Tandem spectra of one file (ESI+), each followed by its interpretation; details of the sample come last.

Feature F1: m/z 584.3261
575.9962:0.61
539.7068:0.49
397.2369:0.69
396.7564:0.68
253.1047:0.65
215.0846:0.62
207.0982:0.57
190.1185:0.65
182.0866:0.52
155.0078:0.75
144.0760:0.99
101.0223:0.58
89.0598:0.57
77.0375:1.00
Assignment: Small ions: 144.0760 C5H10N3O2+, 89.0598 C4H9O2+. Often a marker: 89.0598 (polyethylene glycol unit); isomers are possible. RT = 0.9 min

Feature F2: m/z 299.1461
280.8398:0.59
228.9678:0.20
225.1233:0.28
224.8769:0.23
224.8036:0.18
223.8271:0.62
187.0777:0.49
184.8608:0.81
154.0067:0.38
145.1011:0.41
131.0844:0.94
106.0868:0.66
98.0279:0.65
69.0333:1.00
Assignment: Small ions: 145.1011 C11H13+, 106.0868 C4H12NO2+. RT = 0.9 min

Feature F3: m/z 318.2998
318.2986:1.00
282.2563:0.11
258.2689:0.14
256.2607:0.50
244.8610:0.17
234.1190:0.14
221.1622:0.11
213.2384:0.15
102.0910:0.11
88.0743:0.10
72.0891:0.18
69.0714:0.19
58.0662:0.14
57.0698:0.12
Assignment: Ion formula probably C18H40NO3+. Much of the strong signal is not assigned to this ion. RT = 1.0 min

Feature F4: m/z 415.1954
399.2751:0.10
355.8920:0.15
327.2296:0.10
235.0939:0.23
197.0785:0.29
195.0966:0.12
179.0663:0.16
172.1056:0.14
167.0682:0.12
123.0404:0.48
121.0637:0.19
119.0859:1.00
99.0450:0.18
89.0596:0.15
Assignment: Small ions: 119.0859 C9H11+, 89.0596 C4H9O2+. RT = 1.1 min

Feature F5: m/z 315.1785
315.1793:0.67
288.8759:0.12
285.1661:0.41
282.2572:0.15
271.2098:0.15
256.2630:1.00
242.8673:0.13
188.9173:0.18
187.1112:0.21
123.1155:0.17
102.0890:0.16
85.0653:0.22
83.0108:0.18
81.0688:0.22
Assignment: Ion formula probably C14H28NaO6+. This scan alone may not settle the call. RT = 1.2 min

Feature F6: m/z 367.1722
352.2640:0.38
320.1687:0.45
280.8383:0.28
279.8269:0.43
255.1208:0.39 = C11H20NaO5+
237.1093:1.00 = C11H18NaO4+
181.0820:0.39
177.1280:0.31 = C12H17O+
165.0889:0.41 = C8H14NaO2+
137.0578:0.73 = C6H10NaO2+
123.0797:0.29 = C8H11O+
123.0412:0.74 = C5H8NaO2+
95.0848:0.34 = C7H11+
55.0553:0.56
Assignment: Ion formula probably C17H28NaO7+. This ion alone may not settle the call. Confidence 0.67. RT = 1.2 min

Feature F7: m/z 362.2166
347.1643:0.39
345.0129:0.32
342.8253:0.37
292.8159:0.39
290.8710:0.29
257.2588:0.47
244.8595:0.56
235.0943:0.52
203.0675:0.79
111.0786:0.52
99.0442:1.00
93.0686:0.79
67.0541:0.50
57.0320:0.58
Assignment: Ion formula probably C17H32NO7+. RT = 1.2 min

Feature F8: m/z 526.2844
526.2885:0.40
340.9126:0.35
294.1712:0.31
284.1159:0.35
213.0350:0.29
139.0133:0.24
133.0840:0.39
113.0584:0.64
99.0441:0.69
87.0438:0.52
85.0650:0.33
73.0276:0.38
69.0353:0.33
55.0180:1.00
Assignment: Small ions: 139.0133 C5H3N2O3+, 99.0441 C5H7O2+, 87.0438 C4H7O2+, 85.0650 C5H9O+, 73.0276 C3H5O2+, 55.0180 C3H3O+. RT = 1.2 min

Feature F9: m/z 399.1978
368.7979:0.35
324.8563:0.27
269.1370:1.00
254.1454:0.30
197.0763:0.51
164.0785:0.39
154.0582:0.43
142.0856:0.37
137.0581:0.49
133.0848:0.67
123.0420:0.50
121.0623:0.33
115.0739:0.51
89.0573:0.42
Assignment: Unassigned. RT = 1.2 min

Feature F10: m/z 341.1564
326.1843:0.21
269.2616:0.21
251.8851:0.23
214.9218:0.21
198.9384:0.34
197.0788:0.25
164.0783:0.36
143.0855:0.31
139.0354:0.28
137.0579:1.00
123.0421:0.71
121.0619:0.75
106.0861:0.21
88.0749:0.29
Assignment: Small ions: 143.0855 C11H11+, 106.0861 C4H12NO2+, 88.0749 C4H10NO+. RT = 1.3 min

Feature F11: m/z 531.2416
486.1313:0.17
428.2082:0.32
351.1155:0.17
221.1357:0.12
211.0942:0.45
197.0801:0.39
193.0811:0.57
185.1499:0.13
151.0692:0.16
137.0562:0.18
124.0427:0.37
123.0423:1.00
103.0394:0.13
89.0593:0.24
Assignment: Small ions: 103.0394 C4H7O3+, 89.0593 C4H9O2+. Often a marker: 89.0593 (polyethylene glycol unit); isomers are possible. RT = 1.3 min

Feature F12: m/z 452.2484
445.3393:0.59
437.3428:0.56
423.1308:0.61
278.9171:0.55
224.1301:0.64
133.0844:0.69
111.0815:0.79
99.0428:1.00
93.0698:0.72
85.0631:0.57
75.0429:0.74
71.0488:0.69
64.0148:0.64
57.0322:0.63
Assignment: Small ions: 93.0698 C7H9+. RT = 1.3 min

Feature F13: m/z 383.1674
367.1836:0.20
366.8857:0.17
331.1331:0.16
325.1465:0.17
305.1606:0.15 = C14H25O7+ (C3H3NaO lost)
179.1063:0.27 = C11H15O2+
179.0672:0.33 = C8H12NaO3+
174.9532:0.17
164.0797:0.22
137.0564:0.96 = C6H10NaO2+
136.0474:0.28
123.0427:1.00
121.0617:0.45 = C6H10NaO+
118.0749:0.21
Assignment: Ion formula probably C17H28NaO8+. This ion alone may not settle the call. Confidence 0.64. RT = 1.7 min

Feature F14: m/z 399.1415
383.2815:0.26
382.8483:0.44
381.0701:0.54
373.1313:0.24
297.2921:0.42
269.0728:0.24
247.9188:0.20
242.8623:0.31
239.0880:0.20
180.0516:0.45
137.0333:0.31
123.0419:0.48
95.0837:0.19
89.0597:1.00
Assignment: Ion formula probably C20H24NaO7+. Much of the strong signal is not assigned to this ion. RT = 1.7 min

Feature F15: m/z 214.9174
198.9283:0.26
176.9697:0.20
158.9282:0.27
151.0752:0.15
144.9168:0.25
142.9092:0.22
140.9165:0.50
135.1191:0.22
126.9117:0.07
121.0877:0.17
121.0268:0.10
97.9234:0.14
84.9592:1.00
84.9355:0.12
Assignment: Reads as inorganic or metal-containing ion. Confidence 0.65. RT = 1.7 min

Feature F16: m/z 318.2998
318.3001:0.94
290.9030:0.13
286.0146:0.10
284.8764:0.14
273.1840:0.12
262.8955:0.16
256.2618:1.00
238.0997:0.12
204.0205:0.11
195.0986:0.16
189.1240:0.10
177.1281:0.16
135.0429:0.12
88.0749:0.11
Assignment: Ion formula probably C18H40NO3+. RT = 1.8 min

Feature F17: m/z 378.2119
378.2173:0.42
332.9308:0.51
282.8633:0.46
123.0807:0.60 = C8H11O+
115.0730:0.47
99.0433:1.00 = C5H7O2+
89.0587:0.66 = C4H9O2+
85.0619:0.33
73.0283:0.37 = C3H5O2+
69.0330:0.40 = C4H5O+
59.0498:0.51 = C3H7O+
57.0329:0.78 = C3H5O+
56.0211:0.51
53.0385:0.30 = C4H5+
Assignment: Ion formula probably C17H32NO8+. Confidence 0.57. RT = 1.9 min

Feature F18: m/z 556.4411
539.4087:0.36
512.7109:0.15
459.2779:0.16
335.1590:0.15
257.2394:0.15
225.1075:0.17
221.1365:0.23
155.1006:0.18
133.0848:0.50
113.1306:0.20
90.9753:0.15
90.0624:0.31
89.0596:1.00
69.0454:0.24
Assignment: Ion C28H62NO9+, likely [M+NH4]+ of C28H58O9; structure open. RT = 2.0 min

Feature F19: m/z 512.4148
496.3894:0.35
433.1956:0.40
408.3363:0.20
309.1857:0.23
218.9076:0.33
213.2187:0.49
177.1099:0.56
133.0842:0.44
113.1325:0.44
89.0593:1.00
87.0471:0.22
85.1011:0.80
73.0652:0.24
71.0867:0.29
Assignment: Ion C26H58NO8+, likely [M+NH4]+ of C26H54O8; structure open. Much of the strong signal is not assigned to this ion. RT = 2.2 min

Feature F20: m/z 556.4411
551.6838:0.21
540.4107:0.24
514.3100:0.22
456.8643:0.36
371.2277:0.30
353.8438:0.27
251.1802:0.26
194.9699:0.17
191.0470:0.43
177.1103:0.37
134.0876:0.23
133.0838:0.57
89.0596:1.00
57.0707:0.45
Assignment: The ion is C28H62NO9+. Much of the strong signal is not assigned to this ion. RT = 2.4 min

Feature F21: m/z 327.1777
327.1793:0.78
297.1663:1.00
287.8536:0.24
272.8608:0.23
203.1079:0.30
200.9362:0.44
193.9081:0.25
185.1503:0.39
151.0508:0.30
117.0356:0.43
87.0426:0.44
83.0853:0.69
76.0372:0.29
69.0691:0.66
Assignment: Neutral losses: CH2O to 297.1663. Small ions: 83.0853 C6H11+, 69.0691 C5H9+. RT = 2.9 min

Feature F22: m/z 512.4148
495.3864:0.21 = C26H55O8+ (NH3 lost)
495.3529:0.13
327.2011:0.30 = C14H31O8+
178.1185:0.13
177.1147:0.18 = C11H15NO+•
151.0953:0.25
133.0869:0.41
125.1317:0.13 = C9H17+
99.0792:0.17
89.0594:1.00 = C4H9O2+
85.1003:0.14 = C6H13+
73.0636:0.19
71.0841:0.13
57.0712:0.16
Assignment: Ion C26H58NO8+, likely [M+NH4]+ of C26H54O8; structure open. Confidence 0.82. RT = 3.0 min.
Possible structures for C26H54O8 [M+NH4]+ (probability): Dodecylheptaglycol, CCCCCCCCCCCCOCCOCCOCCOCCOCCOCCOCCO, p=0.38; CCCCCCOCCOCCOCCOCCOCCOCCOCCOCCCCCC, p=0.05; CCCCCCCC(CCCC)OCCOCCOCCOCCOCCOCCOCCO, p=0.03; not listed, p=0.54

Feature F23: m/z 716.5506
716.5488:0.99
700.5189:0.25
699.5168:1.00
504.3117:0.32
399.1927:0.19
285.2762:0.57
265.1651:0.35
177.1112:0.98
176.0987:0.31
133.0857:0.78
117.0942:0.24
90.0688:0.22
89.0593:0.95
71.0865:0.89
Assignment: Ion C36H78NO12+, likely [M+NH4]+ of C36H74O12; structure open. RT = 3.6 min

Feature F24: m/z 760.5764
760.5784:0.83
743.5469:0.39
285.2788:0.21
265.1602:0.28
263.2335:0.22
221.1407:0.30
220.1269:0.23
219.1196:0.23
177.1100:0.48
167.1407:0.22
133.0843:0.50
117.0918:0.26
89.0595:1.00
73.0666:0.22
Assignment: The ion is C38H82NO13+. This scan alone may not settle the call. RT = 3.6 min

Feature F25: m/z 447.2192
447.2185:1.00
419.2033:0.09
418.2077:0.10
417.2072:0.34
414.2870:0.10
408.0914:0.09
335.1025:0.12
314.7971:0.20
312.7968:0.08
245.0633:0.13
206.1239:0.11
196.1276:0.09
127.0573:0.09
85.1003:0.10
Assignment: Neutral losses: CH2O to 417.2072. Small ions: 85.1003 C6H13+. RT = 3.7 min

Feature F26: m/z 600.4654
503.3045:0.34
455.1526:0.31
307.1921:0.41
265.1651:0.30 = C12H25O6+
263.1643:1.00 = C16H23O3+
221.1359:0.38
217.1186:0.34
178.1197:0.39
175.0959:0.33 = C8H15O4+
133.0855:0.88 = C6H13O3+
119.0831:0.32
89.0595:0.77 = C4H9O2+
87.0439:0.67 = C4H7O2+
85.1031:0.34
Assignment: Tentatively Polidocanol, CCCCCCCCCCCCOCCOCCOCCOCCOCCOCCOCCOCCOCCO or a related isomer (C30H62O10, [M+NH4]+). Confidence 0.62. RT = 3.8 min.
Possible structures for C30H62O10 [M+NH4]+ (probability): Polidocanol, CCCCCCCCCCCCOCCOCCOCCOCCOCCOCCOCCOCCOCCO, p=0.62; not listed, p=0.38

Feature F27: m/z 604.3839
604.3817:0.06 = precursor
531.2992:0.04
475.2304:0.16 = C26H35O8+
264.1673:0.21
263.1636:1.00 = C16H23O3+ (*CCOC(=O)CCc1cc(C)c(O)c(C(C)(C)C)c1)
208.1055:0.16
207.1008:0.67 = C12H15O3+
177.1272:0.28 = C12H17O+ (*Cc1cc(C)c(O)c(C(C)(C)C)c1)
163.0743:0.06 = C10H11O2+
87.0433:0.11 = C4H7O2+
Assignment: Likely Cc1cc(CCC(=O)OCCOCCOCCOC(=O)CCc2cc(C)c(O)c(C(C)(C)C)c2)cc(C(C)(C)C)c1O (C34H50O8, [M+NH4]+). Class: Benzene and substituted derivatives. Confidence 0.74. RT = 4.3 min.
Possible structures for C34H50O8 [M+NH4]+ (probability): Cc1cc(CCC(=O)OCCOCCOCCOC(=O)CCc2cc(C)c(O)c(C(C)(C)C)c2)cc(C(C)(C)C)c1O, p=0.74; Cc1cc(O)c(C(C)(C)C)cc1CCC(=O)OCCOCCOCCOC(=O)CCc1cc(C(C)(C)C)c(O)cc1C, p=0.05; not listed, p=0.21

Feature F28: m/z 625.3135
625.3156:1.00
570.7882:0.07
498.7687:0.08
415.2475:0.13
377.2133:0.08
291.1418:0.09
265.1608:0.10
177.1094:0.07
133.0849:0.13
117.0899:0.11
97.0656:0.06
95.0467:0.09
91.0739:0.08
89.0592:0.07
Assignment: Ion formula probably C34H50KO8+. This ion alone may not settle the call. RT = 5.1 min

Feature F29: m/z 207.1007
134.9102:0.07
132.9033:0.12
122.0663:0.16
121.0647:1.00 = C8H9O+ (C4H6O2 lost)
107.0489:0.08 = C7H7O+
102.0462:0.08
98.9098:0.10
92.0585:0.11
91.0530:0.09
81.0425:0.13
78.0434:0.21
77.0390:0.60 = C6H5+
72.9378:0.11
69.9828:0.08
Assignment: Ion formula probably C12H15O3+. This scan alone may not settle the call. Confidence 0.90. RT = 5.4 min

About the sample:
Acquired on: 6545 Q-TOF LC/MS
Study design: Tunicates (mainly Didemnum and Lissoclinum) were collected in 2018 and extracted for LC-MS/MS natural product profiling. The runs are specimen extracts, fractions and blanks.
Sample: method: Agilent 6545 Q-TOF LC/MS; run type: blank
Study: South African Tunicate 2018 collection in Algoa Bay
